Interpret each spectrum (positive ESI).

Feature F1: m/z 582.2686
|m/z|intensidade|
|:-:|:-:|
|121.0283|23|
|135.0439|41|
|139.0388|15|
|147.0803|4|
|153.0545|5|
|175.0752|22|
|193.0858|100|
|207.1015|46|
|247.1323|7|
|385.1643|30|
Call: Candidate ion formulas, none certain: C32H40NO9+ (100% of fragment height). Observed at 359 s.

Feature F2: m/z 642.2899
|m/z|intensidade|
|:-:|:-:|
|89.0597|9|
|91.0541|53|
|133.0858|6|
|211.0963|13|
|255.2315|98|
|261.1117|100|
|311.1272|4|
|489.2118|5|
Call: Fragments with one fitting formula: 91.0541 C7H7+, 89.0597 C4H9O2+. Commonly read as 91.0541 (benzyl or tropylium), though other structures fit. Candidate ion formulas, none certain: C34H44NO11+ (100% of fragment height). Observed at 360 s.

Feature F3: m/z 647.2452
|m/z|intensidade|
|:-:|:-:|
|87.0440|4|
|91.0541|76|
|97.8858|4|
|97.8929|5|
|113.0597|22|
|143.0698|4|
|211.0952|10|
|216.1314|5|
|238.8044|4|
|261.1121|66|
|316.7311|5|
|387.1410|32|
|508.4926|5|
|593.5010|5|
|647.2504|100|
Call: Fragments with one fitting formula: 91.0541 C7H7+, 87.0440 C4H7O2+. Commonly read as 91.0541 (benzyl or tropylium), though other structures fit. Candidate ion formulas, none certain: C34H40NaO11+ (69% of fragment height); C36H39O11+ (69% of fragment height). Observed at 361 s.

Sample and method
Source: Homo sapiens
Instrument: Q Exactive
Sample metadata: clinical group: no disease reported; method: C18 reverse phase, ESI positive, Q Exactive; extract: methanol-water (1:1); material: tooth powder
Data set: phase2 1000 teeth
Accession: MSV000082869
